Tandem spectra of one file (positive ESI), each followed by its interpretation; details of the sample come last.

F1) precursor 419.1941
peaks = {67.0545: (166, "C5H7+"), 71.0495: (118, "C4H7O+"), 81.0700: (260, "C6H9+"), 83.0857: (102, "C6H11+"), 93.0700: (107, "C7H9+"), 95.0856: (274, "C7H11+"), 97.1013: (108, "C7H13+"), 99.0441: (275, "C5H7O2+"), 107.0857: (196, "C8H11+"), 109.1014: (150, "C8H13+"), 119.0857: (102, "C9H11+"), 121.1014: (123, "C9H13+"), 123.0554: (202, "C6H7N2O+"), 123.0808: (111, "C8H11O+"), 124.0396: (567, "C6H6NO2+"), 125.0964: (147, "C8H13O+"), 133.1015: (164, "C10H13+"), 147.0656: (136, "C6H11O4+"), 188.0688: (209, "C9H11NNaO2+"), 294.1102: (599, "C16H17NNaO3+"), 294.1348: (205, "C16H19N2NaO2+•"), 419.1943: (999, "precursor")}
-> Tentative composition C23H28N2NaO4+. This ion alone may not settle the call. Estimated probability 0.72. RT 224 s.

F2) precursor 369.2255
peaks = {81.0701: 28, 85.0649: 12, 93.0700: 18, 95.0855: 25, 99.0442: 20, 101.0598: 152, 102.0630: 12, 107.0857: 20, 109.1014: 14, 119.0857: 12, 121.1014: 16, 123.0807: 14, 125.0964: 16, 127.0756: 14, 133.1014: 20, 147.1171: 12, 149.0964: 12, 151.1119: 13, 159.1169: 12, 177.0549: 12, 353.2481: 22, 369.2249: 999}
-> Small ions: 159.1169 C12H15+, 151.1119 C10H15O+, 149.0964 C10H13O+, 147.1171 C11H15+, 133.1014 C10H13+, 127.0756 C7H11O2+, 125.0964 C8H13O+, 123.0807 C8H11O+, 121.1014 C9H13+, 119.0857 C9H11+, 109.1014 C8H13+, 107.0857 C8H11+, 101.0598 C5H9O2+, 99.0442 C5H7O2+, 95.0855 C7H11+, 93.0700 C7H9+, 85.0649 C5H9O+, 81.0701 C6H9+. No formula scored well. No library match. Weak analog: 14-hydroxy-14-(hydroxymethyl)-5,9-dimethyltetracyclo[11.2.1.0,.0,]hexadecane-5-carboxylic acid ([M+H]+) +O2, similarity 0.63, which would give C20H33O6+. RT 226 s.

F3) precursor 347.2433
peaks = {67.0546: (195, "C5H7+"), 81.0701: (312, "C6H9+"), 93.0700: (181, "C7H9+"), 95.0856: (313, "C7H11+"), 97.1013: (128, "C7H13+"), 107.0856: (230, "C8H11+"), 109.1014: (234, "C8H13+"), 119.0857: (173, "C9H11+"), 121.1014: (260, "C9H13+"), 125.0964: (131, "C8H13O+"), 131.0858: (135, "C10H11+"), 133.1015: (245, "C10H13+"), 147.1172: (136, "C11H15+"), 149.0962: (215, "C10H13O+"), 153.0913: (146, "C9H13O2+"), 159.1168: (146, "C12H15+"), 167.1066: (123, "C10H15O2+"), 257.1898: (133, "C18H25O+ (loss of H10O5)"), 275.2006: (754, "C18H27O2+ (loss of H8O4)"), 276.2041: 160, 293.2112: (999, "C18H29O3+ (loss of 3 H2O)"), 294.2142: 208}
-> C18H35O6+; most likely C18H34O6 as [M+H]+. No structure assigned. Likely class: Fatty Acyls. Estimated probability 0.99. RT 226 s.
Possible structures for C18H34O6 [M+H]+ (probability): Phloionic acid, O=C(O)CCCCCCCC(O)C(O)CCCCCCCC(=O)O 0.30 | none of these 0.70

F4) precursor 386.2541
peaks = {81.0701: (215, "C6H9+"), 93.0701: (174, "C7H9+"), 95.0856: (165, "C7H11+"), 99.0441: (253, "C5H7O2+"), 107.0858: (187, "C8H11+"), 109.1015: (155, "C8H13+"), 121.1013: (137, "C9H13+"), 123.0808: (135, "C8H11O+"), 125.0963: (437, "C8H13O+"), 127.1119: (193, "C8H15O+"), 135.0807: (136, "C9H11O+"), 149.0965: (129, "C10H13O+"), 167.1069: (149, "C10H15O2+"), 183.1018: (155, "C10H15O3+"), 189.1284: (134, "C13H17O+"), 209.1179: (142, "C12H17O3+"), 223.1334: (128, "C13H19O3+"), 293.1751: (279, "C17H25O4+ (loss of C3H11NO2)"), 315.1954: (245, "C20H27O3+ (loss of H9NO3)"), 333.2063: (472, "C20H29O4+ (loss of 2 H2O + NH3)"), 351.2164: (999, "C20H31O5+ (loss of H2O + NH3)"), 352.2195: 171}
-> Tentative composition C20H36NO6+. Estimated probability 0.85. RT 228 s.

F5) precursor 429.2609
peaks = {71.0495: (145, "C4H7O+"), 81.0702: (146, "C6H9+"), 93.0700: (216, "C7H9+"), 95.0856: (187, "C7H11+"), 99.0441: (234, "C5H7O2+"), 107.0857: (303, "C8H11+"), 109.1013: (161, "C8H13+"), 119.0860: (126, "C9H11+"), 123.0807: (239, "C8H11O+"), 125.0964: (355, "C8H13O+"), 127.0756: (218, "C7H11O2+"), 127.1122: (288, "C8H15O+"), 143.1071: (169, "C8H15O2+"), 147.1175: (125, "C11H15+"), 149.0967: (126, "C10H13O+"), 153.0913: (189, "C9H13O2+"), 155.1067: (168, "C9H15O2+"), 209.1180: (137, "C12H17O3+"), 211.1332: (148, "C12H19O3+"), 359.2580: (151, "C23H35O3+ (loss of CH3NaO2)"), 377.2318: 156, 429.2606: (999, "precursor")}
-> [M+Na]+ of C24H38O5; a weak lead is 3-alpha-7-beta-12-keto, CC(CCC(=O)O)C1CCC2C3C(O)CC4CC(O)CCC4(C)C3CC(=O)C12C or something close to it. Likely class: Steroids and steroid derivatives. This ion alone may not settle the call. Estimated probability 0.60. RT 229 s.

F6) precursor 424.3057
peaks = {81.0700: (144, "C6H9+"), 95.0855: (127, "C7H11+"), 107.0856: (165, "C8H11+"), 119.0856: (109, "C9H11+"), 133.1014: (151, "C10H13+"), 145.1015: (140, "C11H13+"), 147.1170: (130, "C11H15+"), 159.1168: (175, "C12H15+"), 161.1324: (117, "C12H17+"), 211.1484: (126, "C16H19+"), 213.1640: (111, "C16H21+"), 227.1429: (116, "C16H19O+"), 229.1587: (144, "C16H21O+"), 335.2370: (271, "C24H31O+ (loss of H11NO4)"), 353.2475: (747, "C24H33O2+ (loss of H9NO3)"), 354.2509: 180, 355.2632: 717, 371.2580: (999, "C24H35O3+ (loss of 2 H2O + NH3)"), 372.2614: 277, 373.2738: 415, 389.2686: (729, "C24H37O4+ (loss of H2O + NH3)"), 390.2722: 208}
-> [M+NH4]+ of C24H38O5; a weak lead is 3-alpha-7-beta-12-keto, CC(CCC(=O)O)C1CCC2C3C(O)CC4CC(O)CCC4(C)C3CC(=O)C12C or something close to it. Likely class: Steroids and steroid derivatives. Estimated probability 0.65. RT 229 s.
Possible structures for C24H38O5 [M+NH4]+ (probability): 3-alpha-7-beta-12-keto, CC(CCC(=O)O)C1CCC2C3C(O)CC4CC(O)CCC4(C)C3CC(=O)C12C 0.16 | CC(CCC(=O)O)C1CCC2C3C(O)C(=O)C4CC(O)CCC4(C)C3CCC12C 0.08 | CC(CCC(=O)O)C1CCC2C3CCC4CC(O)CCC4(C)C3CC(=O)OC12C 0.06 | CC(CCC(=O)O)C1CCC2C3C(O)CC4CC(O)CCC4(C)C3C(=O)CC12C 0.04 | 3alpha,12beta-Dihydroxy-11-oxo-5beta-cholan-24-oic Acid, CC(CCC(=O)O)C1CCC2C3CCC4CC(O)CCC4(C)C3C(=O)C(O)C12C 0.04 | none of these 0.62

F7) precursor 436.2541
peaks = {55.0547: (93, "C4H7+"), 83.0856: (329, "C6H11+"), 97.1012: (240, "C7H13+"), 107.0856: (72, "C8H11+"), 111.0806: (210, "C7H11O+"), 125.0963: (349, "C8H13O+"), 130.0655: 97, 157.0859: (222, "C8H13O3+"), 171.1016: (148, "C9H15O3+"), 175.0967: (346, "C8H15O4+"), 189.1125: (359, "C9H17O4+"), 213.1124: (648, "C11H17O4+"), 227.1278: (745, "C12H19O4+"), 228.1313: 106, 231.1227: (942, "C11H19O5+"), 232.1262: 104, 245.1384: (999, "C12H21O5+"), 246.1416: 130, 314.1990: 67, 383.2061: (181, "C20H31O7+ (loss of 2 H2O + NH3)"), 401.2169: (537, "C20H33O8+ (loss of H2O + NH3)"), 402.2207: 124}
-> Tentative composition C20H38NO9+. RT 229 s.

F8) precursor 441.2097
peaks = {81.0700: (40, "C6H9+"), 83.0857: (57, "C6H11+"), 93.0698: (35, "C7H9+"), 95.0856: (42, "C7H11+"), 97.1012: (31, "C7H13+"), 107.0856: (35, "C8H11+"), 111.0805: (31, "C7H11O+"), 119.0857: (26, "C9H11+"), 123.0805: (25, "C8H11O+"), 125.0964: (47, "C8H13O+"), 145.1012: (31, "C11H13+"), 157.0859: (28, "C8H13O3+"), 189.1125: (27, "C9H17O4+"), 197.0788: (123, "C8H14NaO4+"), 211.0945: (95, "C9H16NaO4+"), 231.1226: (29, "C11H19O5+"), 245.1386: (33, "C12H21O5+"), 253.1047: (76, "C11H18NaO5+"), 267.1205: (86, "C12H20NaO5+"), 353.2473: 71, 371.2577: 49, 441.2096: (999, "precursor")}
-> Tentative composition C20H34NaO9+. RT 229 s.

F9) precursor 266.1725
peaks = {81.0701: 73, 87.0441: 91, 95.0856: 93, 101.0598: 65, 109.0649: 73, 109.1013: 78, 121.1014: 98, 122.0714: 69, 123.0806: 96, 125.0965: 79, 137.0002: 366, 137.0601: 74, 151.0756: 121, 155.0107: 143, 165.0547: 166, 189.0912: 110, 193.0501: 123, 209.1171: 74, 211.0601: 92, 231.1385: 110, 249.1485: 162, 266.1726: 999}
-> Small ions: 125.0965 C8H13O+, 109.1013 C8H13+, 101.0598 C5H9O2+, 95.0856 C7H11+, 87.0441 C4H7O2+, 81.0701 C6H9+. No formula scored well. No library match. RT 231 s.

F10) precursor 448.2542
peaks = {67.0546: (45, "C5H7+"), 79.0544: (74, "C6H7+"), 81.0701: (136, "C6H9+"), 83.0856: (42, "C6H11+"), 95.0856: (118, "C7H11+"), 97.1012: (187, "C7H13+"), 105.0700: (52, "C8H9+"), 107.0856: (66, "C8H11+"), 123.0806: (417, "C8H11O+"), 125.0964: (298, "C8H13O+"), 141.0913: (104, "C8H13O2+"), 151.0756: (102, "C9H11O2+"), 169.0860: (67, "C9H13O3+"), 171.1017: (106, "C9H15O3+"), 187.0969: (119, "C9H15O4+"), 189.1125: (230, "C9H17O4+"), 227.1278: (999, "C12H19O4+"), 228.1312: 146, 243.1228: (188, "C12H19O5+"), 245.1383: (266, "C12H21O5+"), 413.2171: (266, "C21H33O8+ (loss of H2O + NH3)"), 414.2203: 75}
-> Tentative composition C21H38NO9+. RT 231 s.

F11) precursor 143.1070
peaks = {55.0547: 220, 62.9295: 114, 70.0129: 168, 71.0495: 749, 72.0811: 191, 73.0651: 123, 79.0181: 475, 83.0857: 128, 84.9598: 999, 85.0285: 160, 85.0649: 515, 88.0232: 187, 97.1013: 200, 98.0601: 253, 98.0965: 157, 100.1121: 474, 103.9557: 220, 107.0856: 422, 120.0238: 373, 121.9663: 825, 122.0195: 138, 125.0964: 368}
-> Losses from the precursor: H2O to 125.0964, 2 H2O to 107.0856, CH2O2 to 97.1013, C2H4O2 to 83.0857. Small ions: 125.0964 C8H13O+, 98.0965 C6H12N+, 98.0601 C5H8NO+, 97.1013 C7H13+, 85.0649 C5H9O+, 85.0285 C4H5O2+, 83.0857 C6H11+, 73.0651 C4H9O+, 72.0811 C4H10N+, 71.0495 C4H7O+, 55.0547 C4H7+. No formula scored well. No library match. RT 232 s.

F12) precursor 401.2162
peaks = {55.0547: (445, "C4H7+"), 67.0545: (158, "C5H7+"), 69.0702: (146, "C5H9+"), 81.0701: (231, "C6H9+"), 83.0857: (999, "C6H11+"), 93.0700: (164, "C7H9+"), 95.0855: (175, "C7H11+"), 97.0649: (147, "C6H9O+"), 97.1013: (695, "C7H13+"), 107.0858: (267, "C8H11+"), 111.0806: (462, "C7H11O+"), 125.0963: (694, "C8H13O+"), 135.0807: (199, "C9H11O+"), 157.0860: (235, "C8H13O3+"), 166.0867: 157, 171.1018: (166, "C9H15O3+"), 175.0967: (360, "C8H15O4+"), 180.1020: 177, 189.1126: (292, "C9H17O4+"), 213.1124: (258, "C11H17O4+"), 227.1276: (407, "C12H19O4+"), 401.2163: (349, "precursor")}
-> Tentative composition C20H33O8+. Estimated probability 0.70. RT 232 s.

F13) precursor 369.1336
peaks = {145.0286: (292, "C9H5O2+"), 146.0320: 20, 161.0598: 39, 177.0548: (999, "C10H9O3+"), 178.0582: 110}
-> Tentatively curcumin, COc1cc(C=CC(=O)CC(=O)C=Cc2ccc(O)c(OC)c2)ccc1O (C21H20O6, [M+H]+). Likely class: Diarylheptanoids. Estimated probability 0.69. RT 234 s.
Possible structures for C21H20O6 [M+H]+ (probability): curcumin, COc1cc(C=CC(=O)CC(=O)C=Cc2ccc(O)c(OC)c2)ccc1O 0.69 | COc1ccc(C=CC(=O)CC(=O)C=Cc2cccc(O)c2OC)cc1O 0.03 | none of these 0.28

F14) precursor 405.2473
peaks = {55.0547: (258, "C4H7+"), 67.0546: (130, "C5H7+"), 69.0702: (96, "C5H9+"), 79.0544: (182, "C6H7+"), 81.0700: (160, "C6H9+"), 83.0857: (282, "C6H11+"), 95.0856: (81, "C7H11+"), 97.1012: (843, "C7H13+"), 107.0856: (292, "C8H11+"), 125.0963: (999, "C8H13O+"), 126.0996: 85, 135.0807: (101, "C9H11O+"), 143.1069: (141, "C8H15O2+"), 153.0913: (142, "C9H13O2+"), 171.1017: (302, "C9H15O3+"), 189.1124: (595, "C9H17O4+"), 217.1434: (372, "C11H21O4+"), 227.1278: (407, "C12H19O4+"), 245.1384: (362, "C12H21O5+"), 369.2256: 152, 387.2370: (467, "C20H35O7+ (loss of H2O)"), 388.2405: 126}
-> Tentative composition C20H37O8+. RT 234 s.

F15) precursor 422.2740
peaks = {55.0547: (221, "C4H7+"), 67.0546: (103, "C5H7+"), 79.0544: (152, "C6H7+"), 81.0701: (95, "C6H9+"), 83.0492: (67, "C5H7O+"), 83.0856: (181, "C6H11+"), 97.1012: (767, "C7H13+"), 107.0856: (255, "C8H11+"), 125.0964: (958, "C8H13O+"), 126.0996: 100, 143.1070: (148, "C8H15O2+"), 153.0911: (95, "C9H13O2+"), 171.1016: (229, "C9H15O3+"), 189.1125: (675, "C9H17O4+"), 199.1333: (80, "C11H19O3+"), 217.1435: (512, "C11H21O4+"), 227.1278: (458, "C12H19O4+"), 245.1384: (580, "C12H21O5+"), 246.1421: 68, 369.2260: (220, "C20H33O6+ (loss of 2 H2O + NH3)"), 387.2375: (999, "C20H35O7+ (loss of H2O + NH3)"), 388.2406: 224}
-> Tentative composition C20H40NO8+. RT 234 s.

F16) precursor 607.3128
peaks = {148.0759: (232, "C9H10NO+"), 166.0863: (999, "C9H12NO2+"), 167.0897: 95, 168.1019: 21, 180.1021: (66, "C10H14NO2+"), 273.1597: (62, "C16H21N2O2+"), 291.1702: (235, "C16H23N2O3+"), 292.1737: 39, 303.1702: 24}
-> Tentative composition C33H43N4O7+. Estimated probability 0.88. RT 235 s.

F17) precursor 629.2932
peaks = {89.0596: 92, 99.1321: 67, 125.0962: (79, "C8H13O+"), 135.0807: (101, "C9H11O+"), 151.1121: (74, "C10H15O+"), 177.1115: 75, 180.1019: (379, "C10H14NO2+"), 215.1440: (67, "C15H19O+"), 261.1095: 343, 295.1418: (213, "C16H20N2NaO2+"), 301.9813: 68, 313.1524: (999, "C16H22N2NaO3+"), 314.1559: 177, 327.1324: (96, "C16H20N2NaO4+"), 381.1411: 98, 382.1464: (120, "C14H23N4NaO7+•"), 421.4267: 77, 490.5372: 71, 535.1576: 68, 535.3206: 66, 542.4787: 76, 627.6481: 71}
-> Tentative composition C33H42N4NaO7+. Likely class: Tetrapyrroles and derivatives. This ion alone may not settle the call. Estimated probability 0.85. RT 236 s.

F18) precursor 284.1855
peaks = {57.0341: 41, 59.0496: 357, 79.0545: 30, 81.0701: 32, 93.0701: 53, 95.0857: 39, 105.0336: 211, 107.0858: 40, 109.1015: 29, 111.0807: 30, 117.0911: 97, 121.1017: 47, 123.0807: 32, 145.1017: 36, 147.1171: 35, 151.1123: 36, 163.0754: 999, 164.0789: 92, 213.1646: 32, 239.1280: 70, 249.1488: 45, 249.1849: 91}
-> Tentative composition C15H26NO4+. Much of the strong signal is not assigned to this ion. RT 236 s.

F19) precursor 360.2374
peaks = {72.0811: 277, 81.0700: (446, "C6H9+"), 93.0698: (390, "C7H9+"), 95.0855: (386, "C7H11+"), 99.0442: (431, "C5H7O2+"), 99.0806: (294, "C6H11O+"), 107.0856: (297, "C8H11+"), 109.1013: (349, "C8H13+"), 111.0806: (229, "C7H11O+"), 121.1014: (311, "C9H13+"), 123.0806: (324, "C8H11O+"), 125.0963: (449, "C8H13O+"), 133.1015: (250, "C10H13+"), 153.0913: (325, "C9H13O2+"), 171.1018: (237, "C9H15O3+"), 273.1849: 250, 289.1802: (371, "C18H25O3+ (loss of H9NO3)"), 291.1956: 255, 301.1547: 999, 307.1910: (379, "C18H27O4+ (loss of 2 H2O + NH3)"), 309.2062: 281, 325.2009: (265, "C18H29O5+ (loss of H2O + NH3)")}
-> Ion formula C18H34NO6+; adduct and structure open. Estimated probability 0.99. RT 236 s.

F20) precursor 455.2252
peaks = {55.0548: (16, "C4H7+"), 67.0546: (17, "C5H7+"), 81.0700: (21, "C6H9+"), 83.0858: (18, "C6H11+"), 93.0700: (16, "C7H9+"), 97.1013: (60, "C7H13+"), 107.0856: (27, "C8H11+"), 109.1014: 12, 125.0964: (125, "C8H13O+"), 135.0808: (17, "C9H11O+"), 143.1068: (20, "C8H15O2+"), 145.1014: 13, 153.0913: (17, "C9H13O2+"), 159.1170: 14, 171.1017: (43, "C9H15O3+"), 189.1125: (75, "C9H17O4+"), 211.0944: (380, "C9H16NaO4+"), 212.0979: 36, 245.1385: (93, "C12H21O5+"), 267.1204: (285, "C12H20NaO5+"), 268.1238: 38, 455.2253: (999, "precursor")}
-> Tentative composition C21H36NaO9+. RT 238 s.

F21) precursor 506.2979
peaks = {67.0547: (130, "C5H7+"), 97.1013: (233, "C7H13+"), 107.0495: (149, "C7H7O+"), 107.0856: (208, "C8H11+"), 121.1013: (233, "C9H13+"), 125.0964: (308, "C8H13O+"), 135.1170: (209, "C10H15+"), 145.1018: (155, "C11H13+"), 149.0966: (115, "C10H13O+"), 163.1118: (246, "C11H15O+"), 171.1015: (232, "C9H15O3+"), 173.0967: (146, "C12H13O+"), 181.1229: (165, "C11H17O2+"), 189.1125: (248, "C9H17O4+"), 191.1074: (125, "C12H15O2+"), 227.1278: (999, "C12H19O4+"), 228.1315: 113, 245.1384: (554, "C12H21O5+"), 265.1434: (463, "C15H21O4+"), 283.1541: (339, "C15H23O5+"), 301.1638: (178, "C15H25O6+"), 471.2593: (195, "C24H39O9+ (loss of H2O + NH3)")}
-> Tentative composition C24H44NO10+. Estimated probability 0.81. RT 239 s.

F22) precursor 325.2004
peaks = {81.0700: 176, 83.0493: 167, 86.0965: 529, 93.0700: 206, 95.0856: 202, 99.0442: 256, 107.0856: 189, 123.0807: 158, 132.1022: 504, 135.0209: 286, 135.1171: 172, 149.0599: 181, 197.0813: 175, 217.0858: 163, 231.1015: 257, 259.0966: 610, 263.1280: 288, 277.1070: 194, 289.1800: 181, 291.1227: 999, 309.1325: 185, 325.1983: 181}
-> Likely calcium adduct ion: CaC12H33N2O5+. Estimated probability 0.51. RT 239 s.

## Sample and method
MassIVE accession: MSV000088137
